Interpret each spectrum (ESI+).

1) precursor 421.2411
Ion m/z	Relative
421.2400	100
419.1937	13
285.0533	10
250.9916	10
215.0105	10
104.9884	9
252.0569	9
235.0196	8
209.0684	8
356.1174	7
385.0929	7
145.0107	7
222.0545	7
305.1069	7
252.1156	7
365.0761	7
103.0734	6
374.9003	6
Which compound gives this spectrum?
Ion formula probably C18H38NaO9+. Another ion of the same compound would help confirm this. Elutes at 2.7 min.

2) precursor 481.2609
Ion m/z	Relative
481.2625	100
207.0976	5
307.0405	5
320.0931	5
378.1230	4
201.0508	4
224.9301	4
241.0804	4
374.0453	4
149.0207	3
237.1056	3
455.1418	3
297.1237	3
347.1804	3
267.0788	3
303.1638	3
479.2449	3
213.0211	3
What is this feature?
The ion is C20H42NaO11+. Another ion of the same compound would help confirm this. Elutes at 2.5 min.

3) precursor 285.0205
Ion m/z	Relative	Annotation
156.0099	100	C4H4N4OS+•
285.0211	49	C10H10ClN4O2S+ precursor
283.1535	20
108.0440	18	C6H6NO+
157.0144	11
79.0155	3
261.9836	3
92.0439	3
193.0962	3
130.0142	2
177.0244	2
271.1590	2
252.0443	2
261.1942	2
117.0562	2
233.0621	2
96.0418	2
201.0741	2
Which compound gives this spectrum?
Tentatively Sulfachloropyridazine, Nc1ccc(S(=O)(=O)Nc2ccc(Cl)nn2)cc1 (C10H9ClN4O2S, [M+H]+). This scan alone may not settle the call. Confidence 0.52. Elutes at 2.4 min.
Ranked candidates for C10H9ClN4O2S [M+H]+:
Sulfachloropyridazine, Nc1ccc(S(=O)(=O)Nc2ccc(Cl)nn2)cc1 (0.52)
Sulfaclozine, Nc1ccc(S(=O)(=O)Nc2cncc(Cl)n2)cc1 (0.33)
none of these (0.15)

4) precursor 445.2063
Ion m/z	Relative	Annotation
265.1434	100	C15H21O4+
266.1444	18
193.0839	11
187.1153	10
247.1337	10
189.0901	7	C12H13O2+
159.0806	6	C11H11O+
199.1105	6	C14H15O+
85.0276	6	C4H5O2+
211.1108	5	C15H15O+
175.0799	5
202.1304	5
131.0831	5
217.1210	5	C14H17O2+
111.0428	3
147.1182	3
155.1053	3
159.1201	3
Best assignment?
Tentatively dihydrophaseic acid 4-O-glucoside, CC(C=CC1(O)C2(C)COC1(C)CC(OC1OC(CO)C(O)C(O)C1O)C2)=CC(=O)O or a related isomer (C21H32O10, [M+H]+). This scan alone may not settle the call. Confidence 0.54. Elutes at 2.3 min.
Ranked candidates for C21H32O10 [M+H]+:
dihydrophaseic acid 4-O-glucoside, CC(C=CC1(O)C2(C)COC1(C)CC(OC1OC(CO)C(O)C(O)C1O)C2)=CC(=O)O (0.46)
none of these (0.54)

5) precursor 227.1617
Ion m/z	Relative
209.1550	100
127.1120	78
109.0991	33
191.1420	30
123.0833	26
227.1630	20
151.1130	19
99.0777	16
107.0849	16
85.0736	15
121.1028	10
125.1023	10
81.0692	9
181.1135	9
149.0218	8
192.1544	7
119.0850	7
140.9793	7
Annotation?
Small ions: 107.0849 C8H11+, 81.0692 C6H9+. Elutes at 2.8 min.

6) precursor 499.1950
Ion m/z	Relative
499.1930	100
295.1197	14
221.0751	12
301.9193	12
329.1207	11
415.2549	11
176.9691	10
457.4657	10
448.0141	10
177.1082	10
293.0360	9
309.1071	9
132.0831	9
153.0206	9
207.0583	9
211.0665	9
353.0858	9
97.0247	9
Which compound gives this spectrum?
Ion formula probably C25H32NaO9+. This scan alone may not settle the call. Elutes at 2.6 min.

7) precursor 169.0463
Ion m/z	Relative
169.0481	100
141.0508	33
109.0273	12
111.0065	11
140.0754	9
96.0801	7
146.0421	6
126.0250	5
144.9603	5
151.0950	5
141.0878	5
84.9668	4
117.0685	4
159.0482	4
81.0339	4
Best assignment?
Ion formula probably C6H10NaO4+. This scan alone may not settle the call. Elutes at 1.5 min.

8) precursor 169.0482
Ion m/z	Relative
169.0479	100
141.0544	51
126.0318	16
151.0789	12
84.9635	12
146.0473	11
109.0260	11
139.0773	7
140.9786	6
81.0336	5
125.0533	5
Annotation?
Precursor loses C2H4O2 to 109.0260. Small ions: 141.0544 C7H9O3+, 81.0336 C5H5O+. Elutes at 1.6 min.

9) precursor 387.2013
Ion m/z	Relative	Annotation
207.1382	100	C13H19O2+
123.0786	23
189.1259	22
208.1484	15
135.0781	11
195.9691	10
163.1108	9	C11H15O+
135.1160	9	C10H15+
161.1342	9
83.0471	8
158.9975	8
137.0949	7	C9H13O+
124.0824	6
367.4191	6
124.0625	6
225.1138	6
256.9791	6
263.0119	6
Identity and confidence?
Ion C19H31O8+, likely [M+H]+ of C19H30O8; structure open. Confidence 0.86. Elutes at 2.2 min.
Ranked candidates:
Macarangioside D, CC(C=CC1C(CO)=CC(=O)CC1(C)C)OC1OC(CO)C(O)C(O)C1O as [M+H]+ (0.05)
CC1=CC(=O)CC(C)(CO)C1(O)CCC(C)OC1OC(CO)C(O)C(O)C1O as [M+H-H2O]+ (in silico) (0.05)
CC1=C(C=CC(C)OC2OC(CO)C(O)C(O)C2O)C(C)(C)C(O)C(=O)C1 as [M+H]+ (0.04)
none of these (0.86)

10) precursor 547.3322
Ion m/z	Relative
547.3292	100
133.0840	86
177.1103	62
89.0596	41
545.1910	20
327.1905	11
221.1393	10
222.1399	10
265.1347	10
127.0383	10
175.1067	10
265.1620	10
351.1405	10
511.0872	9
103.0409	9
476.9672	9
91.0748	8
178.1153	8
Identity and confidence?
The ion is C24H51O13+. Some main peaks are unassigned, so the spectrum may be mixed. Elutes at 2.7 min.

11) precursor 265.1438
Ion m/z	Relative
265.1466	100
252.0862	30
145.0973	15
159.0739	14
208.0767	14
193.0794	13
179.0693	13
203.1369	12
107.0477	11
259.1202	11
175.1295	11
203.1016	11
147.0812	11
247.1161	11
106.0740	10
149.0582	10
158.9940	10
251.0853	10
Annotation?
Small ions: 145.0973 C6H13N2O2+. Elutes at 2.3 min.

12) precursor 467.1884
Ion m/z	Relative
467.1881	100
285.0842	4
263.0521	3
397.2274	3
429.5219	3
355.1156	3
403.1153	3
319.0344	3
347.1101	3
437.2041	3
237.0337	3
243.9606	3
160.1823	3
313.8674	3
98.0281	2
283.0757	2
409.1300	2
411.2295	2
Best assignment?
Ion formula probably C21H32NaO10+. This scan alone may not settle the call. Elutes at 2.3 min.

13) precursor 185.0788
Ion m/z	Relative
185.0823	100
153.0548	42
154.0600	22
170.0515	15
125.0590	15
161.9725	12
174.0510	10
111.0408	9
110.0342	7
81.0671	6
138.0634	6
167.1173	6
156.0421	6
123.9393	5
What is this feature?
Small ions: 110.0342 C4H4N3O+. Elutes at 1.9 min.

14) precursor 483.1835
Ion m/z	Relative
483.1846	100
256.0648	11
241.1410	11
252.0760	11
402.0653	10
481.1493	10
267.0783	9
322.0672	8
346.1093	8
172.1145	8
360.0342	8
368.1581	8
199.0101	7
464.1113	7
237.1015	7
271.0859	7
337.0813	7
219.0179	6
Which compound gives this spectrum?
Ion formula probably C21H32NaO11+. Another ion of the same compound would help confirm this. Elutes at 2.4 min.

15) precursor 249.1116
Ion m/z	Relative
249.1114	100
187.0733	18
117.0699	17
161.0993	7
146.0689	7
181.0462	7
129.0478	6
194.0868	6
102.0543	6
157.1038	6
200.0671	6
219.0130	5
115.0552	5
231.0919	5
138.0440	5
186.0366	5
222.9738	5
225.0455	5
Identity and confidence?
The ion is C14H17O4+. This scan alone may not settle the call. Elutes at 2.6 min.

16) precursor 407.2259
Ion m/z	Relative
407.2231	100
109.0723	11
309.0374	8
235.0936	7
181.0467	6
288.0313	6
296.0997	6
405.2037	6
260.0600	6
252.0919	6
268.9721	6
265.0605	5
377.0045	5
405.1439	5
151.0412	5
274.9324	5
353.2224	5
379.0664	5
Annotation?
Ion formula probably C17H36NaO9+. Another ion of the same compound would help confirm this. Elutes at 2.5 min.

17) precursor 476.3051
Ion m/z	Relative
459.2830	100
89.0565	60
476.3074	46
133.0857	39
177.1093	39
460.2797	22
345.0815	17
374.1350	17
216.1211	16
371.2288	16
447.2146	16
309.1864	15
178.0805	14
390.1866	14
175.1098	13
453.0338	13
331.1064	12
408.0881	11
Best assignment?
Ion formula probably C20H46NO11+. This scan alone may not settle the call. Some main peaks are unassigned, so the spectrum may be mixed. Elutes at 2.5 min.

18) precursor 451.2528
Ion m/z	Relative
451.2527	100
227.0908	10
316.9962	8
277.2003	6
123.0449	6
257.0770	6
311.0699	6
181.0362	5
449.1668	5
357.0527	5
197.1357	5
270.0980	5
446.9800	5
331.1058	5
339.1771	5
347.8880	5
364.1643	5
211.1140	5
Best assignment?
Ion formula probably C19H40NaO10+. Another ion of the same compound would help confirm this. Elutes at 2.6 min.

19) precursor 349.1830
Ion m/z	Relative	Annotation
349.1830	100	C14H30NaO8+ precursor
185.0800	19	C9H13O4+
153.0540	4	C8H9O3+
126.0639	4
186.0832	3
323.0653	3
247.9141	3
340.1006	3
268.0544	2
315.0868	2
211.0400	2
167.0003	2
142.0637	2
294.0123	2
326.1090	2
219.0981	2
347.1942	2
347.2882	2
What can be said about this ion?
Tentatively heptaethylene glycol, OCCOCCOCCOCCOCCOCCOCCO (C14H30O8, [M+Na]+). Likely class: Organooxygen compounds. Another ion of the same compound would help confirm this. Confidence 0.60. Elutes at 2.0 min.

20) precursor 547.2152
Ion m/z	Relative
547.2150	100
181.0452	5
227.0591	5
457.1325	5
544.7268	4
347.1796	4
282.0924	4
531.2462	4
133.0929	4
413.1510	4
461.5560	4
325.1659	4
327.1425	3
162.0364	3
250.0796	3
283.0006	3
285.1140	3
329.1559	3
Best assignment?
Ion formula probably C26H36NaO11+. This scan alone may not settle the call. Elutes at 2.8 min.

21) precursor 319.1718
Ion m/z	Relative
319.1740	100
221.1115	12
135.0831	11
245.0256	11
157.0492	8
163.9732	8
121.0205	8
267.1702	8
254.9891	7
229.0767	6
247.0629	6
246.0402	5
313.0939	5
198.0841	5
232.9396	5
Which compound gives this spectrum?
Ion formula probably C13H28NaO7+. Another ion of the same compound would help confirm this. Elutes at 2.1 min.

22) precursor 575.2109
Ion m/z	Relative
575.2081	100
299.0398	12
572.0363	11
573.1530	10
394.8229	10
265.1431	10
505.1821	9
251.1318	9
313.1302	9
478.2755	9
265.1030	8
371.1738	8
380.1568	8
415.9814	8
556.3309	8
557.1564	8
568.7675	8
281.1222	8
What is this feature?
Ion formula probably C27H36NaO12+. This scan alone may not settle the call. Elutes at 2.6 min.

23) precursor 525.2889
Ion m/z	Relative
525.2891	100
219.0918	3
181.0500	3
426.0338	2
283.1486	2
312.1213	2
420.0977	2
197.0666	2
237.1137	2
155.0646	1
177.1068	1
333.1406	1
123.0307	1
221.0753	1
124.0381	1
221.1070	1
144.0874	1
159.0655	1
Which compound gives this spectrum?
The ion is C22H46NaO12+. Another ion of the same compound would help confirm this. Elutes at 2.6 min.

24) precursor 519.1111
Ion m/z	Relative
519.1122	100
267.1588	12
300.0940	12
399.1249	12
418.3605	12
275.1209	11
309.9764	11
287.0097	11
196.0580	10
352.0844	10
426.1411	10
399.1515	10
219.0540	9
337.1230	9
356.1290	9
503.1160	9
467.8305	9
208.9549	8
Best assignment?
Ion formula probably C22H24NaO13+. This scan alone may not settle the call. Elutes at 2.8 min.

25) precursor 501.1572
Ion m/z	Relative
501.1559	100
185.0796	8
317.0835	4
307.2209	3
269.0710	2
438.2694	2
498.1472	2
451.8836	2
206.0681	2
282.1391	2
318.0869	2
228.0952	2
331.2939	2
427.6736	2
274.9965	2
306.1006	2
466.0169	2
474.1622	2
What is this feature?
Ion formula probably C20H30NaO13+. This scan alone may not settle the call. Elutes at 1.9 min.
